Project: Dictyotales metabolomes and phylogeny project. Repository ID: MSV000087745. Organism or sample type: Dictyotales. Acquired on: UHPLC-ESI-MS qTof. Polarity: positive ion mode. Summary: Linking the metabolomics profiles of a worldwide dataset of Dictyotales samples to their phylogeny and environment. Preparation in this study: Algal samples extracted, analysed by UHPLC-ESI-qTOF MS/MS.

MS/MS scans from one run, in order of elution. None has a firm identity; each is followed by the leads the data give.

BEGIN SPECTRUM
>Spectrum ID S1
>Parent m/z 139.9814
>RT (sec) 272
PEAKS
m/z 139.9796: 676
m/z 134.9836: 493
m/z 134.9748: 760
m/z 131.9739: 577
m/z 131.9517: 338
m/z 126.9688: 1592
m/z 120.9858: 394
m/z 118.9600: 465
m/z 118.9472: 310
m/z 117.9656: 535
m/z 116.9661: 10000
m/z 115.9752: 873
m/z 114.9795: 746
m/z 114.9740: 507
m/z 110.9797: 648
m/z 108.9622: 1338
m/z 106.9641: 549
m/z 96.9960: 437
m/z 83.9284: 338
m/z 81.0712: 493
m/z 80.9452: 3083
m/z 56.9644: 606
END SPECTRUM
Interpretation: Likely inorganic or metal-containing ion.

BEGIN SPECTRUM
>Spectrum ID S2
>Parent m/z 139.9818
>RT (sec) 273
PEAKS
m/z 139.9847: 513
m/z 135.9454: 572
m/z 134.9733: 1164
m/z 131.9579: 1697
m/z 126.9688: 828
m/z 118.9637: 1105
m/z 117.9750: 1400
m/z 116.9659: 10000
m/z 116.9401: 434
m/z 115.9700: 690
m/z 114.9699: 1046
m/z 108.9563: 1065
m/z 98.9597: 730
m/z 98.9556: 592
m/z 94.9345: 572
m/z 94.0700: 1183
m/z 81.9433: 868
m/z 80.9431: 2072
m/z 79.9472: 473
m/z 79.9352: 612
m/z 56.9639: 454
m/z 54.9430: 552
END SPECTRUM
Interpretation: Likely inorganic or metal-containing ion.

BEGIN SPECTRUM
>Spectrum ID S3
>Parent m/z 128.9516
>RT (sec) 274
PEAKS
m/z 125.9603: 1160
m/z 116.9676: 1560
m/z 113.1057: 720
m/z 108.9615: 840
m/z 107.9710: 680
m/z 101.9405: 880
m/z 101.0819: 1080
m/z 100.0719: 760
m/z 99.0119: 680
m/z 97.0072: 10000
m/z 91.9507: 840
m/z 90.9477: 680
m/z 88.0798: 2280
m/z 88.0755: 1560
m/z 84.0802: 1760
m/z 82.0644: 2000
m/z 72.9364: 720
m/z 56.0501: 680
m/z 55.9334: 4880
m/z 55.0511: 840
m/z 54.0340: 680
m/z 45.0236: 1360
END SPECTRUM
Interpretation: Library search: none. No formula scored well.

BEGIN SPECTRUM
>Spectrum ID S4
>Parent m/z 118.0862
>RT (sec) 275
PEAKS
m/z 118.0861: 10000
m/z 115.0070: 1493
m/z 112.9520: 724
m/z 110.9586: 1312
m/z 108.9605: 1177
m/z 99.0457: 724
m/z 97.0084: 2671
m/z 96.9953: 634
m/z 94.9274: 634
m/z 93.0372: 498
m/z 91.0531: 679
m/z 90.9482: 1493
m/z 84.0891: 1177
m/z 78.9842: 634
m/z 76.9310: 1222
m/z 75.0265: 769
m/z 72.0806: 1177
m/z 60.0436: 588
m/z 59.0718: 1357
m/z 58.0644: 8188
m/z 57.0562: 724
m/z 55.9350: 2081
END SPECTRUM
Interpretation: The ion is C5H12NO2+.

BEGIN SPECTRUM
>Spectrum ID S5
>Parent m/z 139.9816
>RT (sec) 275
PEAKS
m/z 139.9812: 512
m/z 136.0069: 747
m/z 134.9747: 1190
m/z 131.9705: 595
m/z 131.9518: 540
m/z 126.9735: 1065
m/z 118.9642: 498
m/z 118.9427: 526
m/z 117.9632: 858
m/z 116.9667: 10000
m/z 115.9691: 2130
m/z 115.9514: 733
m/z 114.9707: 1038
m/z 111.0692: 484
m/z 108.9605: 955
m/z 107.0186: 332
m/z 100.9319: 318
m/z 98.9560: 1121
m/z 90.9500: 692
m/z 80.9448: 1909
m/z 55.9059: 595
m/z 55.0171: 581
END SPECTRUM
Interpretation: Likely inorganic or metal-containing ion.

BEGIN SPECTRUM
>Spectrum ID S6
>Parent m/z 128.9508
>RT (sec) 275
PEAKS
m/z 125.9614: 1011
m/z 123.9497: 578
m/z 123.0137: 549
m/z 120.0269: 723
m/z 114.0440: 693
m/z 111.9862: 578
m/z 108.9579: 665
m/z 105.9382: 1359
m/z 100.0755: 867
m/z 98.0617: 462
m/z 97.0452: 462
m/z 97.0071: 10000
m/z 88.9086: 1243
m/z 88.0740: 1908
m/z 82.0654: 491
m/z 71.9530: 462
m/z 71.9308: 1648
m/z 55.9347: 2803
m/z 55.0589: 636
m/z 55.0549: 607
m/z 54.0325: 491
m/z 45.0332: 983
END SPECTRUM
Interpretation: Best ion formula, uncertain: C2H3Cl2O2+. A better scan would help confirm this. Much of the strong signal is not assigned to this ion.

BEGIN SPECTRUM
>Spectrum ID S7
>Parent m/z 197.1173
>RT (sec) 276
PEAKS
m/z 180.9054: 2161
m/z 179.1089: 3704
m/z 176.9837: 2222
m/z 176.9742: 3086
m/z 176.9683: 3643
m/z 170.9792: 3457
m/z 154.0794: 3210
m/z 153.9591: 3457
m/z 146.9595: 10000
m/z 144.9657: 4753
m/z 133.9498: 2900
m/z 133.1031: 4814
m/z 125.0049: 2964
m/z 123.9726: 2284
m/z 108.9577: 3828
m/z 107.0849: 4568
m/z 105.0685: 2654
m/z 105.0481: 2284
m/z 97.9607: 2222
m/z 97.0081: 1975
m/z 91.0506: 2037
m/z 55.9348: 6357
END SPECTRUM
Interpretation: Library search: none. No formula scored well. By mass alone: 107.0849 C8H11+.

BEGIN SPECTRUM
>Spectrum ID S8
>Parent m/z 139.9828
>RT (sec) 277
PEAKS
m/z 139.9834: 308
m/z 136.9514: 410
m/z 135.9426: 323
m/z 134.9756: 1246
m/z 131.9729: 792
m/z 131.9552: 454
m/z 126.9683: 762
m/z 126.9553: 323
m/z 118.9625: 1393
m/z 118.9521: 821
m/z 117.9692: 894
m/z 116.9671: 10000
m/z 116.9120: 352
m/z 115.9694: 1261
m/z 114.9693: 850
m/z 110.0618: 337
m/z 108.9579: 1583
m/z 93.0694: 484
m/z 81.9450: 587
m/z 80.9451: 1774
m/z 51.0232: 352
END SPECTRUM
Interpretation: Likely inorganic or metal-containing ion.

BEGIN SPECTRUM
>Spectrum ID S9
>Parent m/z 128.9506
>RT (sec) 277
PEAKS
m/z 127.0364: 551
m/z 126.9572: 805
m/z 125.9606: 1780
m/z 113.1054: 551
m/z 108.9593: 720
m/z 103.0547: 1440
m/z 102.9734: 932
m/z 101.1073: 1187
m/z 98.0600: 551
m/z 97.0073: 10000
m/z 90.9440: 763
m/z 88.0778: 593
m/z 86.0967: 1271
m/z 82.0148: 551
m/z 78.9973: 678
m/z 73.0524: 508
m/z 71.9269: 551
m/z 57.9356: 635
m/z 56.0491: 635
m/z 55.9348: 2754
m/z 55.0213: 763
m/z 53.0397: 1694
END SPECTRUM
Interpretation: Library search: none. No formula scored well.

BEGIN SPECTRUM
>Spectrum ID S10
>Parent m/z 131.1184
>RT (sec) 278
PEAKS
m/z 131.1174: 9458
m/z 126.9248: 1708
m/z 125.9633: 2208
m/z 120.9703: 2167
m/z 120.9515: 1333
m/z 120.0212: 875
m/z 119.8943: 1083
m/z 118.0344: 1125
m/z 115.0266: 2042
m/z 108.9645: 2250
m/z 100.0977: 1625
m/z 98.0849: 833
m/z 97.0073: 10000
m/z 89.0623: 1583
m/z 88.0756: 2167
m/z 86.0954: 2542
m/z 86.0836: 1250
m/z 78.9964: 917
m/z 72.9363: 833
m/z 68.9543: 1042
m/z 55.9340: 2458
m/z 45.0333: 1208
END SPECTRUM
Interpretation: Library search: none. No formula scored well. By mass alone: 88.0756 C4H10NO+, 45.0333 C2H5O+.

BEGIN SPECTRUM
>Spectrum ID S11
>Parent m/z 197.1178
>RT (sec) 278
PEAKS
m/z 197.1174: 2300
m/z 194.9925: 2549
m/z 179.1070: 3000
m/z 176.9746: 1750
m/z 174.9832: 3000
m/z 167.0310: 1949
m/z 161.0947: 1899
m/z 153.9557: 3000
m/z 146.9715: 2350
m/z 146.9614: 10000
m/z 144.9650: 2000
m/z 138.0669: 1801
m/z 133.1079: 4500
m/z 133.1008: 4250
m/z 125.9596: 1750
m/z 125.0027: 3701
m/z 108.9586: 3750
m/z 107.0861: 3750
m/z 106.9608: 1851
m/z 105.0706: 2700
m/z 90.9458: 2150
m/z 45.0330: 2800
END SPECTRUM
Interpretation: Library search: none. No formula scored well. Losses from the precursor: H2O to 179.1070. By mass alone: 133.1008 C10H13+, 107.0861 C8H11+, 45.0330 C2H5O+.

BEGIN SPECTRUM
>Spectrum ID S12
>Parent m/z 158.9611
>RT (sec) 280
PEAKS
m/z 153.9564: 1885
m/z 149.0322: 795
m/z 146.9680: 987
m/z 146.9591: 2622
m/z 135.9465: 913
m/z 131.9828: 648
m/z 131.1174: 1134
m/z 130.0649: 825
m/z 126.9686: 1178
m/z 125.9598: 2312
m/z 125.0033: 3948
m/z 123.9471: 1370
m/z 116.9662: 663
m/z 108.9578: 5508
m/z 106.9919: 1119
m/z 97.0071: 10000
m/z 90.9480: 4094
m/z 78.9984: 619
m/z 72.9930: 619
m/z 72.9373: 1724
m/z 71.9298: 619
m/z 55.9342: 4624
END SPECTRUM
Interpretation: Likely inorganic or metal-containing ion.

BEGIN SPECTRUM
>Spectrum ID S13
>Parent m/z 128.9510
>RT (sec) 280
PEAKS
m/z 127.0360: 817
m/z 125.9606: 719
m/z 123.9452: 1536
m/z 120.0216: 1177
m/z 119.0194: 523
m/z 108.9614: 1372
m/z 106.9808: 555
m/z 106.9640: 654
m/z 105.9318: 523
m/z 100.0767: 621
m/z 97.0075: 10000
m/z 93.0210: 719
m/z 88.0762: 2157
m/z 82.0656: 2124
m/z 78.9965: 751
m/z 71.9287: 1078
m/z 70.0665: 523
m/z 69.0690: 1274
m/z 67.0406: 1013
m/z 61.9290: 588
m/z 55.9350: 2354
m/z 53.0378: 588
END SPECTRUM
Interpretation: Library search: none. No formula scored well.

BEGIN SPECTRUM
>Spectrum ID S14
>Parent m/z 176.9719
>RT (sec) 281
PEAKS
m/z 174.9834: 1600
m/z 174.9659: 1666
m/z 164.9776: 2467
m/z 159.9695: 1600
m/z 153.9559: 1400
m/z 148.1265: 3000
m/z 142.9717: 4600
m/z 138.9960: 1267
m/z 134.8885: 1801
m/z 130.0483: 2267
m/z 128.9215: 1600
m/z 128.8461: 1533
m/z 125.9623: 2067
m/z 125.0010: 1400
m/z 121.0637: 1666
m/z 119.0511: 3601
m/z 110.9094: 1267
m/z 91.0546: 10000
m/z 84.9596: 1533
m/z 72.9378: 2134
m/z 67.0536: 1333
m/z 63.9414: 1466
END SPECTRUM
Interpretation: Likely inorganic or metal-containing ion.

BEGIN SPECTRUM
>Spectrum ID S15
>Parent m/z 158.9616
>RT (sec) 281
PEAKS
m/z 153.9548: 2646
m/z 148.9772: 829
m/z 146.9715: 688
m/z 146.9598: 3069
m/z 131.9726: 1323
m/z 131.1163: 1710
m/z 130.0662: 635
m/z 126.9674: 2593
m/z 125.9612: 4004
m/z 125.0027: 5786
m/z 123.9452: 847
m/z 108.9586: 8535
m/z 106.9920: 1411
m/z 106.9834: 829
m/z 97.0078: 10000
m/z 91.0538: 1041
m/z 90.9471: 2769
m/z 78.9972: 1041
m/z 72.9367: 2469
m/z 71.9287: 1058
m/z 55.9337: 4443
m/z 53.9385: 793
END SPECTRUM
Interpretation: Likely inorganic or metal-containing ion.

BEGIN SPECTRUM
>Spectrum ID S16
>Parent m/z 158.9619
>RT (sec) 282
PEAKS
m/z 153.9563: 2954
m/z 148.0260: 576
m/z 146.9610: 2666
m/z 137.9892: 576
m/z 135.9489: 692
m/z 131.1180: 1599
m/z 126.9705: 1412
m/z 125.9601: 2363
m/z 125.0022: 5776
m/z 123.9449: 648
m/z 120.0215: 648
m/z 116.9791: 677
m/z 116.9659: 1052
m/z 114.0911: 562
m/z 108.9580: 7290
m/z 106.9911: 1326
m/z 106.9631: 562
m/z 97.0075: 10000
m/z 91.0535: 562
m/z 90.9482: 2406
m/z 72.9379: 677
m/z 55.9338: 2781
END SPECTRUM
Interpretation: Likely inorganic or metal-containing ion.

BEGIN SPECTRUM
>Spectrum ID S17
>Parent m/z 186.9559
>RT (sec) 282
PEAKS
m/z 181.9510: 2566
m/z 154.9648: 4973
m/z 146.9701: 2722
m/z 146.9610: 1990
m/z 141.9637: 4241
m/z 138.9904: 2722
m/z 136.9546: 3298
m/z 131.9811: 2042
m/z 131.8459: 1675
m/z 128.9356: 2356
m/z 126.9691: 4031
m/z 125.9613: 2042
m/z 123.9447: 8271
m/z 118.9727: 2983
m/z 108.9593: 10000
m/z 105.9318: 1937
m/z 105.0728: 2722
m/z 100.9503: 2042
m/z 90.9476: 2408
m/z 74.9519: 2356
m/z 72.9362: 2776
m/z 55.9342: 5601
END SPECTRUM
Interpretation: Likely inorganic or metal-containing ion.

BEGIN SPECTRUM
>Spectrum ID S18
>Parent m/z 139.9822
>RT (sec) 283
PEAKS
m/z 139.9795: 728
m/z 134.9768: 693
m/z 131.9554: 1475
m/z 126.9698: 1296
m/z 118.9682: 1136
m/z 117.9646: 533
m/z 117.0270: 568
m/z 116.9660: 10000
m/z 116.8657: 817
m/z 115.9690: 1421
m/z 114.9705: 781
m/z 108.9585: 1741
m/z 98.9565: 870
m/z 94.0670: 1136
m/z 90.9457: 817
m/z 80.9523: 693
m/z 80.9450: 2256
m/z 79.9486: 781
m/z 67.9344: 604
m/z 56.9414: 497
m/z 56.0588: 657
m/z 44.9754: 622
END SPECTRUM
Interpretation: Likely inorganic or metal-containing ion.

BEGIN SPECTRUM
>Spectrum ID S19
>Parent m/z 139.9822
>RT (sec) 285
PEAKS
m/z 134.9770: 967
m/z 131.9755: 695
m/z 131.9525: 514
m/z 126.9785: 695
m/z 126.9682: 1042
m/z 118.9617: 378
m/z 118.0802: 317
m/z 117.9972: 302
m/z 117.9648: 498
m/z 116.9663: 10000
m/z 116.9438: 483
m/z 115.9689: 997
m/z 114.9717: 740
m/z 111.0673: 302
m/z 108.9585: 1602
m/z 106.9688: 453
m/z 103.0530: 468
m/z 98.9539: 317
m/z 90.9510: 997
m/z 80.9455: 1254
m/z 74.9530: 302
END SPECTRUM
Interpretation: Likely inorganic or metal-containing ion.

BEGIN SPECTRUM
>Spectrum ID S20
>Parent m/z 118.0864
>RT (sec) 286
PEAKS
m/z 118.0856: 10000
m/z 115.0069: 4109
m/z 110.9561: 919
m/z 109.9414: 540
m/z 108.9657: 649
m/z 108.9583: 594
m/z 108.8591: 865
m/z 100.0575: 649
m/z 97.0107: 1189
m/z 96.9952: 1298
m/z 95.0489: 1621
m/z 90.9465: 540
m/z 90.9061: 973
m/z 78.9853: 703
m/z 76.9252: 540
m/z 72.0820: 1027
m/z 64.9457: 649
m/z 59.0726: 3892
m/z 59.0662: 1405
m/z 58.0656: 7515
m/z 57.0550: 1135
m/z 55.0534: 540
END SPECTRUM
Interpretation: The ion is C5H12NO2+.

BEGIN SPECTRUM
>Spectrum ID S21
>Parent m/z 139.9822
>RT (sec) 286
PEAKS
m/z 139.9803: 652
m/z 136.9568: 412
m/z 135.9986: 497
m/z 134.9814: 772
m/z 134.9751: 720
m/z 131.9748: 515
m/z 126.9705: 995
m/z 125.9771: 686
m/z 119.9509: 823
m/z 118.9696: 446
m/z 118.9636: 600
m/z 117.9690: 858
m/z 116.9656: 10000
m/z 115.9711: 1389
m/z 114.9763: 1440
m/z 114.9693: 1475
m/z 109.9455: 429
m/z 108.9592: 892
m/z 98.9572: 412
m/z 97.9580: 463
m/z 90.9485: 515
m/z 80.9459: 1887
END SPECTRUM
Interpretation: Likely inorganic or metal-containing ion.

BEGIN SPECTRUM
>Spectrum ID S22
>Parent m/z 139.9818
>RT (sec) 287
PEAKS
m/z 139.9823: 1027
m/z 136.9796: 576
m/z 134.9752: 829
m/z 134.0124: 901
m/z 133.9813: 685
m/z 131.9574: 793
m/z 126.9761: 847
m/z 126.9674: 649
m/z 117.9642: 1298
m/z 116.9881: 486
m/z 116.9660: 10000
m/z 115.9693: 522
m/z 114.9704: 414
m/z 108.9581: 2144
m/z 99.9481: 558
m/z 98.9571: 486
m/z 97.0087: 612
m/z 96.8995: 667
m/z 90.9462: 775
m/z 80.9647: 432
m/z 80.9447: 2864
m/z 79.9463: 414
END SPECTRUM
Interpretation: Likely inorganic or metal-containing ion.
